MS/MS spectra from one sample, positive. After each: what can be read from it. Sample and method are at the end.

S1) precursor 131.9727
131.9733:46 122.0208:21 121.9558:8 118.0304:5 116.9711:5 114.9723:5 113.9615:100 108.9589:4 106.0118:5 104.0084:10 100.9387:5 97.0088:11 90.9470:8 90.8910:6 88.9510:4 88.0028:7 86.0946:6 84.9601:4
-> Likely iron adduct ion: FeC2H6NO2+. Elutes at 886 s.

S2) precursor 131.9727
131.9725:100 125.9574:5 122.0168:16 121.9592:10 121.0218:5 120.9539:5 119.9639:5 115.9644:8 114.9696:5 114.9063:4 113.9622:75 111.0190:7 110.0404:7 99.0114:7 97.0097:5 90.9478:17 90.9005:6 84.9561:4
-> Likely iron adduct ion: FeC2H6NO2+. Elutes at 884 s.

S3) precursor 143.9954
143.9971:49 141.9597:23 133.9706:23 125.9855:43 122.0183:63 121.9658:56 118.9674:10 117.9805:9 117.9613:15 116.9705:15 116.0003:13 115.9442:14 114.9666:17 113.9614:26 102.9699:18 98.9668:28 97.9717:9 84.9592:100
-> Likely inorganic or metal-containing ion. Elutes at 884 s.

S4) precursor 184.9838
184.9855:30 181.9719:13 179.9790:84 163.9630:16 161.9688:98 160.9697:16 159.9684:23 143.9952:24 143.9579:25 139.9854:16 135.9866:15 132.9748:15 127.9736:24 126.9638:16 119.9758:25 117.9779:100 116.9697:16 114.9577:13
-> Likely inorganic or metal-containing ion. Elutes at 882 s.

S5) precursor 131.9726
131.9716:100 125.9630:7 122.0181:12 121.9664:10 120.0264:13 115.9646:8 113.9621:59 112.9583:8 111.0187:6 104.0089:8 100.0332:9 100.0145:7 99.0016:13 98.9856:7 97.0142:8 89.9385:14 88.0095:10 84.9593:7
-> Likely iron adduct ion: FeC2H6NO2+. A better scan would help confirm this. Elutes at 887 s.

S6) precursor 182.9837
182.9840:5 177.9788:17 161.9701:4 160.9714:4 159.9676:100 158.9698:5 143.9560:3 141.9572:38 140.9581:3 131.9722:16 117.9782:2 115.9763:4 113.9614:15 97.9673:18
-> Likely inorganic or metal-containing ion. Elutes at 887 s.

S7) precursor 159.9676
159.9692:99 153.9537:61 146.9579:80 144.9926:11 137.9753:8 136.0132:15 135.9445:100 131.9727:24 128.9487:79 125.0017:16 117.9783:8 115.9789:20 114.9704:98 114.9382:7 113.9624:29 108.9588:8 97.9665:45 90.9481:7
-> Likely inorganic or metal-containing ion. Elutes at 887 s.

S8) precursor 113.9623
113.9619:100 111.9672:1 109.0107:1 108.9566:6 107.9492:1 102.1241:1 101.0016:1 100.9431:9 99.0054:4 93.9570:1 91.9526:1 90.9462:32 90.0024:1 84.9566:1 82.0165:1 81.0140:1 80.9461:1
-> Likely inorganic or metal-containing ion. A better scan would help confirm this. Elutes at 884 s.

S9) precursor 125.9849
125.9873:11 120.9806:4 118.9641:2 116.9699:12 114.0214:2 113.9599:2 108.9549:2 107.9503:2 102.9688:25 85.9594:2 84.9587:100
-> Likely calcium adduct ion: CaC3H4NO2+. Elutes at 889 s.

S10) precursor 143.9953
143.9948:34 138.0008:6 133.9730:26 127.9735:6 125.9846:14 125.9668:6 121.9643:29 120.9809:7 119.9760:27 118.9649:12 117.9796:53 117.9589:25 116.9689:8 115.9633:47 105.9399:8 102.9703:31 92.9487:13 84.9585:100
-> Likely inorganic or metal-containing ion. Elutes at 882 s.

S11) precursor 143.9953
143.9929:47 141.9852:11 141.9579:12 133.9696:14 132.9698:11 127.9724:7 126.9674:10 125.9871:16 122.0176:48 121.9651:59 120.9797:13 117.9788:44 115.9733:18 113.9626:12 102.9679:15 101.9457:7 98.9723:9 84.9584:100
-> Likely inorganic or metal-containing ion. Elutes at 883 s.

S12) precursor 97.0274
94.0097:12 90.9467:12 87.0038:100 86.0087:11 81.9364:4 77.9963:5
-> Tentative composition C5H5O2+. A better scan would help confirm this. Some main peaks are unassigned, so the spectrum may be mixed. Elutes at 889 s.

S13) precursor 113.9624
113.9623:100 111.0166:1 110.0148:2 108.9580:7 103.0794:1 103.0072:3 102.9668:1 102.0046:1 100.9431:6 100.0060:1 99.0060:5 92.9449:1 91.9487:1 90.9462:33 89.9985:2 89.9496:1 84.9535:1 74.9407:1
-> Likely inorganic or metal-containing ion. Elutes at 883 s.

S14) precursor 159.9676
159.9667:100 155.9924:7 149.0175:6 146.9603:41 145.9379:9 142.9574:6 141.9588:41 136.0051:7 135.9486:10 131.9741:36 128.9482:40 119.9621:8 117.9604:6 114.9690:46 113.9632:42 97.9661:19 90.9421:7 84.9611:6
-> Likely inorganic or metal-containing ion. Elutes at 885 s.

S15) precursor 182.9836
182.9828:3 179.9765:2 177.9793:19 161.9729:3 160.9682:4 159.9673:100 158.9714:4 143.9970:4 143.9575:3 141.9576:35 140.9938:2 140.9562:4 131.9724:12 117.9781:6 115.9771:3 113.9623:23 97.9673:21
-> Likely inorganic or metal-containing ion. Elutes at 884 s.

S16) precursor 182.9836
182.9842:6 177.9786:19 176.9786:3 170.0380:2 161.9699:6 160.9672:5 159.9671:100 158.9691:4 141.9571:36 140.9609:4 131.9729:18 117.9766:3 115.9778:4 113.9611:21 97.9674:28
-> Likely inorganic or metal-containing ion. Elutes at 885 s.

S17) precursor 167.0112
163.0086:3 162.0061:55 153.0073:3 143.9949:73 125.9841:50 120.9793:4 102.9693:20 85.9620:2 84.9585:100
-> Likely inorganic or metal-containing ion. Elutes at 882 s.

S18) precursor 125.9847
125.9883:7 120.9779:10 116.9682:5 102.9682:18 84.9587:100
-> Likely calcium adduct ion: CaC3H4NO2+. Elutes at 888 s.

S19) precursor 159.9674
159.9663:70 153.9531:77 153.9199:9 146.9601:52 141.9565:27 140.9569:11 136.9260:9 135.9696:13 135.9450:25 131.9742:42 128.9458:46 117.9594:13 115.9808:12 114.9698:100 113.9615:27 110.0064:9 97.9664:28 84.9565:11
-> Likely inorganic or metal-containing ion. Elutes at 887 s.

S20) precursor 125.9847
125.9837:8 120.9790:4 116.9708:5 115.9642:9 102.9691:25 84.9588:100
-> Likely calcium adduct ion: CaC3H4NO2+. Elutes at 883 s.

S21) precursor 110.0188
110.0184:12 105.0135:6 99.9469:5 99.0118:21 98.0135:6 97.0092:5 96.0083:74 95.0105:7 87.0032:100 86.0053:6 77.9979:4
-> Likely magnesium adduct ion: MgC2H7O2Na+. Elutes at 886 s.

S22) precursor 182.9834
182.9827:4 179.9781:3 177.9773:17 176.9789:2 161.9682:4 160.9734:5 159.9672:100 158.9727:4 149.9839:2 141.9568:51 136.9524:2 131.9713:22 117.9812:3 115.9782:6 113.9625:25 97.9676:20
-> Likely inorganic or metal-containing ion. Elutes at 886 s.

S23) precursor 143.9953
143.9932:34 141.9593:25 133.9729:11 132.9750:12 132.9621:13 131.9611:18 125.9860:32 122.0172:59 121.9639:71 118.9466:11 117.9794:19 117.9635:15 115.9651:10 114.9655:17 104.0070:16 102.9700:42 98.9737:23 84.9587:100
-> Likely inorganic or metal-containing ion. Elutes at 887 s.

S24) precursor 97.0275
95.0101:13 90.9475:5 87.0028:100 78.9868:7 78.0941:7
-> Tentative composition C5H5O2+. A better scan would help confirm this. Some main peaks are unassigned, so the spectrum may be mixed. Elutes at 888 s.

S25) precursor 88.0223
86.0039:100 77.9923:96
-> Composition C3H6NS+; not identified further. A better scan would help confirm this. Elutes at 882 s.

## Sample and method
Sample origin: Citrus sinensis
Instrument: maXis 4G
Study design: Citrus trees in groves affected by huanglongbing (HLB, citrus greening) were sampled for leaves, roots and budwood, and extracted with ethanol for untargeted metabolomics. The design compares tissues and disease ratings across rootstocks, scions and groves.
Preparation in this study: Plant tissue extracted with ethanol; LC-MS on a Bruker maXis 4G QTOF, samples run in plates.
Sample metadata: material: Leaf; health: Unclassified; genotype: rootstock: Sour Orange; strain: Parson Brown; hlb disease rating: 2
Study: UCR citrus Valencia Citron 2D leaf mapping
